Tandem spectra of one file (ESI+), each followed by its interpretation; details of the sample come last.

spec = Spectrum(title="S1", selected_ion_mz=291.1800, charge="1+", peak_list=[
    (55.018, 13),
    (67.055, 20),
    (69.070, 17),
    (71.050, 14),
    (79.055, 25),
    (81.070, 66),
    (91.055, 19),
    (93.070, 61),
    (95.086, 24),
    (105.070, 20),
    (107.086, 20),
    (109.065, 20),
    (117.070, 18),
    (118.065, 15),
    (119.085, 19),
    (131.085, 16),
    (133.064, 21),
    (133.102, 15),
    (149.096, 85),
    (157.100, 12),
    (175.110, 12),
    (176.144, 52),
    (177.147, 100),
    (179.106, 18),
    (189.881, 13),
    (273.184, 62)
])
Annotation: Ion C14H27O6+, likely [M+H]+ of C14H26O6; structure open. A better scan would help confirm this. Retention 298 s.
Peaks: 179.106 C11H15O2+; 157.100 C12H13+; 149.096 C10H13O+; 133.102 C10H13+; 133.064 C9H9O+; 131.085 C10H11+; 119.085 C9H11+; 117.070 C9H9+; 109.065 C7H9O+; 107.086 C8H11+; 105.070 C8H9+; 95.086 C7H11+; 93.070 C7H9+; 91.055 C7H7+; 81.070 C6H9+; 79.055 C6H7+; 71.050 C4H7O+; 69.070 C5H9+; 67.055 C5H7+; 55.018 C3H3O+

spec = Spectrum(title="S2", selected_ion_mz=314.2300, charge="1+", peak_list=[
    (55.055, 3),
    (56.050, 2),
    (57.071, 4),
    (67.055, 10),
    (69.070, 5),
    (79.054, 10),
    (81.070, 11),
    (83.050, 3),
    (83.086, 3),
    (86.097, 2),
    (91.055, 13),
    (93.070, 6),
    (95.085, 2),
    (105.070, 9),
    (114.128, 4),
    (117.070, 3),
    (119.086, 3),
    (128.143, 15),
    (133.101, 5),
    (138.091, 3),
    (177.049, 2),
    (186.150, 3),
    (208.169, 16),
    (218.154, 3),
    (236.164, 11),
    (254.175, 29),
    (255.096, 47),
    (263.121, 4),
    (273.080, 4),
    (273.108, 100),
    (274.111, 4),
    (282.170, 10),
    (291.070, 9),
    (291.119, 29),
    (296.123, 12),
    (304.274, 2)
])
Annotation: Ion formula probably C17H32NO4+. A better scan would help confirm this. Some main peaks are unassigned, so the spectrum may be mixed. Retention 293 s.

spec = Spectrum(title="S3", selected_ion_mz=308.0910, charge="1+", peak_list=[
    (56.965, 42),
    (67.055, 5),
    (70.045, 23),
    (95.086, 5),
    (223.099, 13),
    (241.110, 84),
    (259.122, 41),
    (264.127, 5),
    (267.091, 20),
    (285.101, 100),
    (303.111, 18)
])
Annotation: Reads as metal adduct ion. Retention 295 s.

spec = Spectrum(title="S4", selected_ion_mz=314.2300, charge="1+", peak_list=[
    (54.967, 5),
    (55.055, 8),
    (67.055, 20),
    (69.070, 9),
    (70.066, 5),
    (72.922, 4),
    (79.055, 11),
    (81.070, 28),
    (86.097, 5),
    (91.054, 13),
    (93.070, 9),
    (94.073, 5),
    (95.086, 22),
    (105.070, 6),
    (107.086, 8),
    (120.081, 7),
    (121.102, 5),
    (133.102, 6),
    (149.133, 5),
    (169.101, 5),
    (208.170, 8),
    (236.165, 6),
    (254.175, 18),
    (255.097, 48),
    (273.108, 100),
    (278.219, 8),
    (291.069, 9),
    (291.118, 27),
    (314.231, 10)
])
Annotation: Ion formula probably C17H32NO4+. A better scan would help confirm this. Some main peaks are unassigned, so the spectrum may be mixed. Retention 295 s.

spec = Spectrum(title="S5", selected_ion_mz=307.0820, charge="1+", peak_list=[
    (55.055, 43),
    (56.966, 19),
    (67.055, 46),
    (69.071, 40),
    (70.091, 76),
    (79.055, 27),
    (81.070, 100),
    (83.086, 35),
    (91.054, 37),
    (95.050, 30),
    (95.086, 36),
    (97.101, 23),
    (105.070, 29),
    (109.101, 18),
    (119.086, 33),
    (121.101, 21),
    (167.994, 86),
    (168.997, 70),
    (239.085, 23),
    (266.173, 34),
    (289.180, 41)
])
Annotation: Ion formula probably C16H11N4O3+. The call may need more than this one scan. Retention 294 s.

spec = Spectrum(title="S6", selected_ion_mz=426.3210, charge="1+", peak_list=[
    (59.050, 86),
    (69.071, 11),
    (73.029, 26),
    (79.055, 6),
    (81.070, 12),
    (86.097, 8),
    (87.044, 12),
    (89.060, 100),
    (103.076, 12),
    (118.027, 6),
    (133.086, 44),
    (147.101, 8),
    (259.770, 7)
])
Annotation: Ion formula probably C24H44NO5+. Retention 293 s.
Peaks: 147.101 C7H15O3+; 103.076 C5H11O2+; 87.044 C4H7O2+; 86.097 C5H12N+; 81.070 C6H9+; 79.055 C6H7+; 73.029 C3H5O2+; 69.071 C5H9+; 59.050 C3H7O+

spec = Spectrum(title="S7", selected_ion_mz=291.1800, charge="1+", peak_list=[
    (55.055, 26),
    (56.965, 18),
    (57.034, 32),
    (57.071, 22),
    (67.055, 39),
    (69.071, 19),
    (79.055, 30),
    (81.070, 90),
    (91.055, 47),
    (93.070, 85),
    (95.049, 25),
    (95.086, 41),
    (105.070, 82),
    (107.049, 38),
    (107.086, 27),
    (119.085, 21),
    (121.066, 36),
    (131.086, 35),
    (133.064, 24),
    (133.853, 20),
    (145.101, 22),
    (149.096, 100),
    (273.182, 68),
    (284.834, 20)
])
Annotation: Ranked ion formulas (unconfirmed): C14H27O6+ 0.58. Top candidate: [M+H]+ of C14H26O6. Under C14H27O6+: assigned ions: 149.096 C10H13O+, 145.101 C11H13+, 133.064 C9H9O+, 131.086 C10H11+, 121.066 C8H9O+, 119.085 C9H11+, 107.086 C8H11+, 107.049 C7H7O+, 105.070 C8H9+, 95.086 C7H11+, 95.049 C6H7O+, 93.070 C7H9+, 91.055 C7H7+, 81.070 C6H9+, 79.055 C6H7+, 69.071 C5H9+, 67.055 C5H7+, 57.071 C4H9+, 57.034 C3H5O+, 55.055 C4H7+. Retention 299 s.

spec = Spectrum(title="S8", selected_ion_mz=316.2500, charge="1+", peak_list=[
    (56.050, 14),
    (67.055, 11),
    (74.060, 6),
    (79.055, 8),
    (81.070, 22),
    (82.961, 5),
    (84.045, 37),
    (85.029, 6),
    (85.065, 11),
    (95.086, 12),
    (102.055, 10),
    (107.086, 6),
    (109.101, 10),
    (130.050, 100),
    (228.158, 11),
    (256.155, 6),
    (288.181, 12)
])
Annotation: Ion formula probably C17H34NO4+. A better scan would help confirm this. Retention 298 s.
Peaks: 228.158 C12H22NO3+ (C5H12O lost); 130.050 C5H8NO3+; 109.101 C8H13+; 107.086 C8H11+; 102.055 C4H8NO2+; 95.086 C7H11+; 85.065 C5H9O+; 85.029 C4H5O2+; 84.045 C4H6NO+; 81.070 C6H9+; 79.055 C6H7+; 74.060 C3H8NO+; 67.055 C5H7+; 56.050 C3H6N+

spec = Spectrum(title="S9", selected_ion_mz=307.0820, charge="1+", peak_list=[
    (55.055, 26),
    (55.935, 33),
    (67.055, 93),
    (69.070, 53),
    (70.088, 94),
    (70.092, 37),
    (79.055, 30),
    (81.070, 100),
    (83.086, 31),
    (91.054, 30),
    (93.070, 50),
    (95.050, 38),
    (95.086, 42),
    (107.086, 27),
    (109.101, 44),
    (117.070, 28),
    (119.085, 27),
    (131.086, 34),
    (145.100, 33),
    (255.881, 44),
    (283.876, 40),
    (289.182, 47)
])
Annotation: Ion formula probably C16H11N4O3+. The call may need more than this one scan. Retention 297 s.

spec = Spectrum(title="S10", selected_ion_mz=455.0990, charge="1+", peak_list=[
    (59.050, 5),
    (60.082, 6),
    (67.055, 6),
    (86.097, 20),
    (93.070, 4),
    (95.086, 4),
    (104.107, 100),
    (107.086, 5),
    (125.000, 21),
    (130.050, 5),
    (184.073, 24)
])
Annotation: Fragments with one fitting formula: 104.107 C5H14NO+, 86.097 C5H12N+, 67.055 C5H7+, 60.082 C3H10N+. Retention 292 s.

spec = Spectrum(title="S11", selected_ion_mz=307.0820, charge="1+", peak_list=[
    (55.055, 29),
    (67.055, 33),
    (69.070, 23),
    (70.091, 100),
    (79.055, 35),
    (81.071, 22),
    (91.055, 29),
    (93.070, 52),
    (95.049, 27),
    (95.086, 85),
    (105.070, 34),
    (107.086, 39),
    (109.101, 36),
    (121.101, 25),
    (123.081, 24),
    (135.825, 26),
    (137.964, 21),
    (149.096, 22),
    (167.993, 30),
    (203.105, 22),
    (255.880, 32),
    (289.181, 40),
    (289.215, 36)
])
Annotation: Ion formula probably C16H11N4O3+. The call may need more than this one scan. Retention 300 s.

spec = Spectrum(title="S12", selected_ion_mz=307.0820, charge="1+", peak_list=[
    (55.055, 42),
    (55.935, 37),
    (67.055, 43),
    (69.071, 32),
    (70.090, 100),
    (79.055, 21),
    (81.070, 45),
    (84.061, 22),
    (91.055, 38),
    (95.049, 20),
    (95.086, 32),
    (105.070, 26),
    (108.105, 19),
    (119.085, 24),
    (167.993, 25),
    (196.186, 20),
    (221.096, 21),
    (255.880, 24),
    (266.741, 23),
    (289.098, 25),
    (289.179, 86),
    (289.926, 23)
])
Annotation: Ion formula probably C16H11N4O3+. The call may need more than this one scan. Retention 295 s.

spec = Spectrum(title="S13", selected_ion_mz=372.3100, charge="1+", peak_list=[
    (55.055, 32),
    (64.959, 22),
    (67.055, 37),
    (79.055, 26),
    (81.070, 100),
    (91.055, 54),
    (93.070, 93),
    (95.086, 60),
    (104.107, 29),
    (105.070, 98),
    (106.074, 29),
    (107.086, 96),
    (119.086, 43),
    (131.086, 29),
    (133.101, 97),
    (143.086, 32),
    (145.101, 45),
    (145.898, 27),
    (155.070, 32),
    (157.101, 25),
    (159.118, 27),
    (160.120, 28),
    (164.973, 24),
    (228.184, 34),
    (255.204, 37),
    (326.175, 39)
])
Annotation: Ion formula probably C21H42NO4+. Retention 294 s.
Peaks: 159.118 C12H15+; 157.101 C12H13+; 155.070 C8H11O3+; 145.101 C11H13+; 143.086 C11H11+; 133.101 C10H13+; 131.086 C10H11+; 119.086 C9H11+; 107.086 C8H11+; 105.070 C8H9+; 104.107 C5H14NO+; 95.086 C7H11+; 93.070 C7H9+; 91.055 C7H7+; 81.070 C6H9+; 79.055 C6H7+; 67.055 C5H7+; 55.055 C4H7+

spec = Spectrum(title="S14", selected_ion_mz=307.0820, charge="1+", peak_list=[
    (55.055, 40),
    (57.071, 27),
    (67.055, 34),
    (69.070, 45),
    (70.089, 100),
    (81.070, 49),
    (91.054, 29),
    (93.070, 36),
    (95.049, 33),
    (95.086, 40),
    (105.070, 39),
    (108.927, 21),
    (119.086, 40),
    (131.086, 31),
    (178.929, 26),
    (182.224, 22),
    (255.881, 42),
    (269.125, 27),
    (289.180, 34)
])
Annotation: Ion formula probably C16H11N4O3+. The call may need more than this one scan. Retention 298 s.

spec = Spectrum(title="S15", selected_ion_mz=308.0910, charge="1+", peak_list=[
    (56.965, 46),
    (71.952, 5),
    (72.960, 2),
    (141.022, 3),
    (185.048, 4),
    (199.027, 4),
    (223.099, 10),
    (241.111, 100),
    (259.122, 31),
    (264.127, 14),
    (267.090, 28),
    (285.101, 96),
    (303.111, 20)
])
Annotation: Reads as metal adduct ion. Retention 294 s.

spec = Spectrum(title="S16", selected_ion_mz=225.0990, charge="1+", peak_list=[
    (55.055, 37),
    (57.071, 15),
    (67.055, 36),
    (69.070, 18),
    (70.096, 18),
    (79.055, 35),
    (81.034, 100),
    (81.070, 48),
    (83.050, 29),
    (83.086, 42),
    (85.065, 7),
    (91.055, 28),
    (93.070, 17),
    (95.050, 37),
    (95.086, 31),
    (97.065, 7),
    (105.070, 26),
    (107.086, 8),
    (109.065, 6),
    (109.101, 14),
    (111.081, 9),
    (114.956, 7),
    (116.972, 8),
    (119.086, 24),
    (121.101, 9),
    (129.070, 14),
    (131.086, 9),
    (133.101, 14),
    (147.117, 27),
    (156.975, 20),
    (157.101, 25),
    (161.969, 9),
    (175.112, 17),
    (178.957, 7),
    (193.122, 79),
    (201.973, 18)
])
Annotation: Fragments with one fitting formula: 157.101 C12H13+, 133.101 C10H13+, 131.086 C10H11+, 121.101 C9H13+, 119.086 C9H11+, 109.101 C8H13+, 107.086 C8H11+, 105.070 C8H9+, 95.086 C7H11+, 93.070 C7H9+, 91.055 C7H7+, 83.086 C6H11+, 81.070 C6H9+, 79.055 C6H7+, 69.070 C5H9+, 67.055 C5H7+, 57.071 C4H9+, 55.055 C4H7+. Retention 300 s.

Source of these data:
Source: Papio
Mass spectrometer: Q Exactive
Preparation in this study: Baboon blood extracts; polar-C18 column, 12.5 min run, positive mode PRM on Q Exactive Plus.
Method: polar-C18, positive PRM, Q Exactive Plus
Material: blood
Study: Massive UTEP BB Pos PRM 04192019
Repository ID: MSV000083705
